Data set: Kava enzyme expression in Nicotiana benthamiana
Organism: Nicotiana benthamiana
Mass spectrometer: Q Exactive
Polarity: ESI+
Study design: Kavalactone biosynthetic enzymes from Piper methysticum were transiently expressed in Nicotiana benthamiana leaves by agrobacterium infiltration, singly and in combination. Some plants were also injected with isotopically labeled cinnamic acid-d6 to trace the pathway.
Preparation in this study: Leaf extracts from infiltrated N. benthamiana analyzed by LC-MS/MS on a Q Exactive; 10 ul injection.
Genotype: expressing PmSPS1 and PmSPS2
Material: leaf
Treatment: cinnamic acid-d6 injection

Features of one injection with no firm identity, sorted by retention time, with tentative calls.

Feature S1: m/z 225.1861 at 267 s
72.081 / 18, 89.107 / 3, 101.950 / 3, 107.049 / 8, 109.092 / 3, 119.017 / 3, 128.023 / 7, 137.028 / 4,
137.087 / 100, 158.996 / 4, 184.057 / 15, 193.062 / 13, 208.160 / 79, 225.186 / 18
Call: Precursor loses NH3 to 208.160. Formula: undetermined. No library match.

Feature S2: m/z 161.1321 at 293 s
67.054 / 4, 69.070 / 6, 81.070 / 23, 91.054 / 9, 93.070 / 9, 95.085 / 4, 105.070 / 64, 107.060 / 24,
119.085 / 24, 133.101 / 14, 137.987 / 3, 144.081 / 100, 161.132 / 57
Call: The ion is C12H17+. (p = 0.99).
Peak formulas, by exact mass: 67.054 = C5H7+ (loss of C7H10); 69.070 = C5H9+ (loss of C7H8); 81.070 = C6H9+ (loss of C6H8); 91.054 = C7H7+ (loss of C5H10); 93.070 = C7H9+ (loss of C5H8); 105.070 = C8H9+ (loss of C4H8); 119.085 = C9H11+ (loss of C3H6); 133.101 = C10H13+ (loss of C2H4); 161.132 = precursor

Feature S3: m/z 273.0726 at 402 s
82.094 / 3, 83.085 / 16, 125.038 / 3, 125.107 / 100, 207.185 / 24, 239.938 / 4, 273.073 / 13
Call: The ion is C13H14NaO5+. Another ion of the same compound would help confirm this. Some main peaks are unassigned, so the spectrum may be mixed.

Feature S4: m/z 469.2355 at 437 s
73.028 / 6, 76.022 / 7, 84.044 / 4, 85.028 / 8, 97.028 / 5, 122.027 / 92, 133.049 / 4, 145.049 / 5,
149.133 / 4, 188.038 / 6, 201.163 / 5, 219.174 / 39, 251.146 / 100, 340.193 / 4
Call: Tentative formulas, best first: C23H37N2O6S+ (98% of fragment height). Assuming C23H37N2O6S+: peaks explained: 340.193 C18H30NO3S+, 251.146 C15H23OS+, 219.174 C15H23O+, 201.163 C15H21+, 188.038 C7H10NO3S+, 145.049 C6H9O4+, 133.049 C5H9O4+, 122.027 C3H8NO2S+, 97.028 C5H5O2+, 85.028 C4H5O2+, 84.044 C4H6NO+, 76.022 C2H6NS+, 73.028 C3H5O2+. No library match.

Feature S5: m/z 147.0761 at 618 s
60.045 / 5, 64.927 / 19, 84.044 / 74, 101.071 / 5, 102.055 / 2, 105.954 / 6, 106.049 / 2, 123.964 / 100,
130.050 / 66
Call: The ion is C5H11N2O3+. Class: Carboxylic acids and derivatives. (p = 1.00).
Peak formulas, by exact mass: 60.045 = C2H6NO+ (loss of C3H5NO2); 84.044 = C4H6NO+ (loss of CH5NO2); 101.071 = C4H9N2O+ (loss of CH2O2); 130.050 = C5H8NO3+ (loss of NH3)

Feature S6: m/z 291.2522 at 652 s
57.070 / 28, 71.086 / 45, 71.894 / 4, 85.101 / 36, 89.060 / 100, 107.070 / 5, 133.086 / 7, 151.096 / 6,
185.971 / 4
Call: Tentatively 2-[2-(2-decoxyethoxy)ethoxy]ethanol, CCCCCCCCCCOCCOCCOCCO or a related isomer (C16H34O4, [M+H]+). Class: Organooxygen compounds. (p = 0.54).
Chance of each structure for C16H34O4 [M+H]+: 2-[2-(2-decoxyethoxy)ethoxy]ethanol, CCCCCCCCCCOCCOCCOCCO, p=0.54; 2-[2-(2-decan-2-yloxyethoxy)ethoxy]ethanol, CCCCCCCCC(C)OCCOCCOCCO, p=0.04; other, p=0.42
Peak formulas, by exact mass: 57.070 = C4H9+; 71.086 = C5H11+; 85.101 = C6H13+; 107.070 = C4H11O3+ (loss of C12H24O); 151.096 = C6H15O4+ (loss of C10H20)

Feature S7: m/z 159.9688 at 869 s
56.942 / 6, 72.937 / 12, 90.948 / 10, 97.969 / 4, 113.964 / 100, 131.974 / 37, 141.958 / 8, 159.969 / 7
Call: Reads as inorganic or metal-containing ion. (p = 0.80)
